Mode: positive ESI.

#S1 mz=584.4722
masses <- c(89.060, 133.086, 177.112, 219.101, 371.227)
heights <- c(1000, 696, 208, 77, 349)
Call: [M+NH4]+ of C30H62O9; a weak lead is CCCCCCCCCCCCCCOCCOCCOCCOCCOCCOCCOCCOCCO or something close to it. Likely class: Organooxygen compounds. RT 379 s.
Peak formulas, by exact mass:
  89.060: C4H9O2+
  133.086: C6H13O3+
  177.112: C8H17O4+
  219.101: C13H15O3+
  371.227: C16H35O9+
Structure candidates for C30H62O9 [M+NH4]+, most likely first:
  CCCCCCCCCCCCCCOCCOCCOCCOCCOCCOCCOCCOCCO 0.60
  not listed 0.40

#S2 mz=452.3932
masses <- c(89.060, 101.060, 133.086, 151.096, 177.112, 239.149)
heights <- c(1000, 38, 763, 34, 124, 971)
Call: [M+NH4]+ of C24H50O6; probably CCCCCCCCCCCCCCOCCOCCOCCOCCOCCO or a near isomer. Likely class: Organooxygen compounds. RT 383 s.
Peak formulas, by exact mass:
  239.149: C10H23O6+
Structure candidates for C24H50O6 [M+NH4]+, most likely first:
  CCCCCCCCCCCCCCOCCOCCOCCOCCOCCO 0.74
  not listed 0.26

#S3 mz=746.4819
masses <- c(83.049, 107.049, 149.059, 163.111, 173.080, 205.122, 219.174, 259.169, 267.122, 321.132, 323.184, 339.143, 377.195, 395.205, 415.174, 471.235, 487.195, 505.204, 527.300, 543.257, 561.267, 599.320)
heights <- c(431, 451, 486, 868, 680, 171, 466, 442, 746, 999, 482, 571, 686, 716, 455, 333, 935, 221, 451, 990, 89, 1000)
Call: C42H68NO10+; most likely C42H64O10 as [M+NH4]+. No structure assigned. Likely class: Benzene and substituted derivatives. RT 384 s.
Peak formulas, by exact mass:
  83.049: C5H7O+
  107.049: C7H7O+
  149.059: C9H9O2+
  163.111: C11H15O+
  173.080: C8H13O4+
  205.122: C13H17O2+
  219.174: C15H23O+
  259.169: C17H23O2+
  267.122: C14H19O5+
  321.132: C17H21O6+
  323.184: C18H27O5+
  339.143: C17H23O7+
  377.195: C21H29O6+
  395.205: C21H31O7+
  415.174: C23H27O7+
  471.235: C27H35O7+
  505.204: C26H33O10+
  527.300: C31H43O7+
  561.267: C30H41O10+ loss of C12H27N
Structure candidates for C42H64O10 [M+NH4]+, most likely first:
  CC(C)(C)c1cc(CCC(=O)OCC(CO)(COC(=O)CCO)COC(=O)CCc2cc(C(C)(C)C)c(O)c(C(C)(C)C)c2)cc(C(C)(C)C)c1O (in silico) 0.06
  CC(C)(C)c1cc(CCC(=O)OCC(CO)(COCCC(=O)O)COC(=O)CCc2cc(C(C)(C)C)c(O)c(C(C)(C)C)c2)cc(C(C)(C)C)c1O (in silico) 0.06
  not listed 0.88

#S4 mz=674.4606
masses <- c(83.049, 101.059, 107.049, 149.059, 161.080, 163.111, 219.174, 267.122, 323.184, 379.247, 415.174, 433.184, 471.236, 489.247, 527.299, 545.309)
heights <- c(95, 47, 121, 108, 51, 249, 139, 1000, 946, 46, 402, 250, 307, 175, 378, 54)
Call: Likely CC(C)(C)c1cc(CCC(=O)OCC(CO)(CO)COC(=O)CCc2cc(C(C)(C)C)c(O)c(C(C)(C)C)c2)cc(C(C)(C)C)c1O (C39H60O8, [M+NH4]+). Likely class: Benzene and substituted derivatives. RT 388 s.
Peak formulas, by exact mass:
  83.049: C5H7O+
  101.059: C5H9O2+
  107.049: C7H7O+ hydroxybenzyl
  149.059: C9H9O2+
  161.080: C7H13O4+
  163.111: C11H15O+
  219.174: C15H23O+
  267.122: C14H19O5+
  323.184: C18H27O5+
  379.247: C22H35O5+
  433.184: C23H29O8+
  489.247: C27H37O8+ loss of C12H27N
  545.309: C31H45O8+ loss of C8H19N
Structure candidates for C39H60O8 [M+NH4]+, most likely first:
  CC(C)(C)c1cc(CCC(=O)OCC(CO)(CO)COC(=O)CCc2cc(C(C)(C)C)c(O)c(C(C)(C)C)c2)cc(C(C)(C)C)c1O 0.77
  not listed 0.23

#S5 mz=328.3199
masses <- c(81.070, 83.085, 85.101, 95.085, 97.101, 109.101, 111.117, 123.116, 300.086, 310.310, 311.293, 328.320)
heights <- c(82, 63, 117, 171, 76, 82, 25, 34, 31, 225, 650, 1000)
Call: [M+H]+ of C20H41NO2; probably NAE 18:0, CCCCCCCCCCCCCCCCCC(=O)NCCO or a near isomer. Likely class: Organonitrogen compounds. RT 390 s.
Peak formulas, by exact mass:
  81.070: C6H9+
  83.085: C6H11+
  85.101: C6H13+
  95.085: C7H11+
  97.101: C7H13+
  109.101: C8H13+
  123.116: C9H15+
  310.310: C20H40NO+ loss of H2O
  311.293: C20H39O2+ loss of NH3
  328.320: C20H42NO2+ (precursor)
Structure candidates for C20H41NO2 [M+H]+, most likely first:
  NAE 18:0, CCCCCCCCCCCCCCCCCC(=O)NCCO 0.82
  not listed 0.18

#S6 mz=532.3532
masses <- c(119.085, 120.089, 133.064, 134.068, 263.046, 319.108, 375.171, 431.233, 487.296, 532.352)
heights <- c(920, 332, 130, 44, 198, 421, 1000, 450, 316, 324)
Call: Losses from the precursor: C2H7N to 487.296. By mass alone: 119.085 C9H11+. No confident formula. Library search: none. RT 391 s.

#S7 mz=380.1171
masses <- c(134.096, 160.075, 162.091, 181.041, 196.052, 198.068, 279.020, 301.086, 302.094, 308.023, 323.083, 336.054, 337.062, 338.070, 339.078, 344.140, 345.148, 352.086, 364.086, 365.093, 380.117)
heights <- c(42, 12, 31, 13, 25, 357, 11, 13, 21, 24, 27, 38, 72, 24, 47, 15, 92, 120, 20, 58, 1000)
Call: Losses from the precursor: C2H4 to 352.086. Formula candidates: C20H24Cl2NO2+ (100% of fragment height). If right, neutral C20H23Cl2NO2, [M+H]+. Assuming C20H24Cl2NO2+: peaks explained: 364.086 C19H20Cl2NO2+, 352.086 C18H20Cl2NO2+, 344.140 C20H23ClNO2+, 338.070 C17H18Cl2NO2+, 336.054 C17H16Cl2NO2+, 308.023 C15H12Cl2NO2+, 302.094 C17H17ClNO2+, 198.068 C10H13ClNO+, 196.052 C10H11ClNO+, 162.091 C10H12NO+, 134.096 C9H12N+. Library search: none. RT 392 s.

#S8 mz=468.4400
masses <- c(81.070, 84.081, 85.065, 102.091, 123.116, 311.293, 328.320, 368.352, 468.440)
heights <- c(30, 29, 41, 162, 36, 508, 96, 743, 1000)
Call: [M+H]+ of C29H57NO3; probably CCCCCCCCCCCCCCCCCC(=O)OCCN1C(C)(C)CC(O)CC1(C)C or a near isomer. Likely class: Fatty Acyls. RT 393 s.
Peak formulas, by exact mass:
  85.065: C5H9O+
  102.091: C5H12NO+
  123.116: C9H15+
  311.293: C20H39O2+ loss of C9H19NO
  328.320: C20H42NO2+ loss of C9H16O
  368.352: C23H46NO2+ loss of C6H12O
  468.440: C29H58NO3+ (precursor)
Structure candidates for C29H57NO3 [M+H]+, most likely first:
  CCCCCCCCCCCCCCCCCC(=O)OCCN1C(C)(C)CC(O)CC1(C)C 0.71
  not listed 0.29

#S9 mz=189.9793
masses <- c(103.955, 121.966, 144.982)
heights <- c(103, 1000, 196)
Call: Reads as inorganic or metal-containing ion. RT 394 s.

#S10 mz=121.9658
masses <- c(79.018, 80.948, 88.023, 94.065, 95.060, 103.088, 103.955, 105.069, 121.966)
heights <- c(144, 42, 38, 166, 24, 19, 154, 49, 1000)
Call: Losses from the precursor: H2O to 103.955. No confident formula. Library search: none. RT 395 s.

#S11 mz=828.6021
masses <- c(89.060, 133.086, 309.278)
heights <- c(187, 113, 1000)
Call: [M+NH4]+ of C42H82O14; a weak lead is CCCCCCCCC=CCCCCCCCC(=O)OCCOCCOCCOCCOCCOCCOCCOCCOCCOCCOCCOCCO or something close to it. RT 399 s.
Peak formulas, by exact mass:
  89.060: C4H9O2+
  133.086: C6H13O3+
  309.278: C20H37O2+
Structure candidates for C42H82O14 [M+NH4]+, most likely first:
  CCCCCCCCC=CCCCCCCCC(=O)OCCOCCOCCOCCOCCOCCOCCOCCOCCOCCOCCOCCO 0.68
  not listed 0.32

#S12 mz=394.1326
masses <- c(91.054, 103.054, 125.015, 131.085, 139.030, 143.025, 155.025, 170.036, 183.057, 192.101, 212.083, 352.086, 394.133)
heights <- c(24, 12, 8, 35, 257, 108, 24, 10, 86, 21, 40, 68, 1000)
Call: Losses from the precursor: C3H6 to 352.086. By mass alone: 131.085 C10H11+, 91.054 C7H7+. Formula candidates: C21H26Cl2NO2+ (100% of fragment height); C20H26ClNO3P+ (100% of fragment height). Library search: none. RT 400 s.

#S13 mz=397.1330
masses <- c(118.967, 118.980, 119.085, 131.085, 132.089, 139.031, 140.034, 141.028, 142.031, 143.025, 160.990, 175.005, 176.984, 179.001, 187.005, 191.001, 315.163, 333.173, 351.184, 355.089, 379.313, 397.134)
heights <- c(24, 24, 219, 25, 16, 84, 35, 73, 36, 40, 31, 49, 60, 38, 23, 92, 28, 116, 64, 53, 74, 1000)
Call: By mass alone: 131.085 C10H11+, 119.085 C9H11+. No confident formula. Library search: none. RT 400 s.

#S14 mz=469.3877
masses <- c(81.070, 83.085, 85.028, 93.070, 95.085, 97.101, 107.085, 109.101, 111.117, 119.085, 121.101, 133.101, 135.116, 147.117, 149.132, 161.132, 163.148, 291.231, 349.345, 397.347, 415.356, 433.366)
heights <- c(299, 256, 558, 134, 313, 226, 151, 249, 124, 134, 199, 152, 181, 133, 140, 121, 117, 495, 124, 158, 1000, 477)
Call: Ion formula probably C28H53O5+. RT 402 s.
Peak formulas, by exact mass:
  81.070: C6H9+
  83.085: C6H11+
  85.028: C4H5O2+
  93.070: C7H9+
  95.085: C7H11+
  97.101: C7H13+
  107.085: C8H11+
  109.101: C8H13+
  111.117: C8H15+
  119.085: C9H11+
  121.101: C9H13+
  133.101: C10H13+
  135.116: C10H15+
  147.117: C11H15+
  149.132: C11H17+
  161.132: C12H17+
  163.148: C12H19+
  349.345: C24H45O+ loss of C4H8O4
  397.347: C28H45O+ loss of H8O4
  415.356: C28H47O2+ loss of 3 H2O
  433.366: C28H49O3+ loss of 2 H2O

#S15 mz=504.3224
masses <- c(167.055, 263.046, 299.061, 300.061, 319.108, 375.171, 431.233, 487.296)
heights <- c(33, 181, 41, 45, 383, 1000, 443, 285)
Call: [M+NH4]+ of C29H43O4P; best candidate, uncertain: CC(C)(C)c1cc2c(c(C(C)(C)C)c1)OP(=O)(O)Oc1c(cc(C(C)(C)C)cc1C(C)(C)C)C2. RT 402 s.
Peak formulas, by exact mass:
  263.046: C13H12O4P+
  319.108: C17H20O4P+ loss of C12H27N
  375.171: C21H28O4P+ loss of C8H19N
  431.233: C25H36O4P+ loss of C4H11N
  487.296: C29H44O4P+ loss of NH3
Structure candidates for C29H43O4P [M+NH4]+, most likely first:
  CC(C)(C)c1cc2c(c(C(C)(C)C)c1)OP(=O)(O)Oc1c(cc(C(C)(C)C)cc1C(C)(C)C)C2 0.63
  not listed 0.37

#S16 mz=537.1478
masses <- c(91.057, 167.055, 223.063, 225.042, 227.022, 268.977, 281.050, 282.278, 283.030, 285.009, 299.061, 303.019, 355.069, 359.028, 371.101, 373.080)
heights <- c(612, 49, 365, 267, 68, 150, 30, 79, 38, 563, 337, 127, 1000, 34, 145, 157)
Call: Reads as siloxane background ion. RT 404 s.

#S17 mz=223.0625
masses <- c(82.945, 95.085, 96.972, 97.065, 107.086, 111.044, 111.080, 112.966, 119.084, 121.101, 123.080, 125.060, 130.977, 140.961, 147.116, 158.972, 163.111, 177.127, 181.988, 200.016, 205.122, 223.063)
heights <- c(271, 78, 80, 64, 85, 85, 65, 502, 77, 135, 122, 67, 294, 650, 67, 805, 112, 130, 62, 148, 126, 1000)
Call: By mass alone: 107.086 C8H11+, 97.065 C6H9O+, 95.085 C7H11+. No confident formula. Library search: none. RT 404 s.

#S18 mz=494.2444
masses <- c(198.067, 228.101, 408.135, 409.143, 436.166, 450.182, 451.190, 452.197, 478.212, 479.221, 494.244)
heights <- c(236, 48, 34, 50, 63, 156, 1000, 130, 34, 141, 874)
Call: Losses from the precursor: C3H6 to 452.197. Formula candidates: C29H37NO4P+ (94% of fragment height). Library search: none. RT 405 s.

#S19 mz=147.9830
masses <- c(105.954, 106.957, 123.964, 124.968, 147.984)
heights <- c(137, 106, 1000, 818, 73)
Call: Reads as inorganic or metal-containing ion. RT 405 s.

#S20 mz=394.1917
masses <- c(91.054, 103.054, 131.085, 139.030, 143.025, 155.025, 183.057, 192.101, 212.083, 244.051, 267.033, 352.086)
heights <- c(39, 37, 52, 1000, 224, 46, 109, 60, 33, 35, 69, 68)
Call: Ion formula probably C25H29ClNO+. RT 406 s.
Peak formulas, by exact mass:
  131.085: C10H11+
  139.030: C8H8Cl+
  143.025: C7H8ClO+
  155.025: C8H8ClO+
  183.057: C10H12ClO+

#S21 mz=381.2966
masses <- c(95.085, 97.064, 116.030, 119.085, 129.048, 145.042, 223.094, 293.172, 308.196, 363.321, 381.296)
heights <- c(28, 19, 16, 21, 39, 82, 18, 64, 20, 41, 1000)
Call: Ion formula probably C21H42NaO4+. A better scan would help confirm this. RT 413 s.

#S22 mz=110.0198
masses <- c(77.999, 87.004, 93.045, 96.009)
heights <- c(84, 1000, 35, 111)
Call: Reads as magnesium adduct ion (MgC2H4N3O+). A better scan would help confirm this. RT 415 s.

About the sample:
Species: Homo sapiens
Mass spectrometer: Q Exactive
Run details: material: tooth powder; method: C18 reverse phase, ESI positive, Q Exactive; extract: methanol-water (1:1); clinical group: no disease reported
Dataset: phase2 1000 teeth
Tags: Teeth, Stains
Accession: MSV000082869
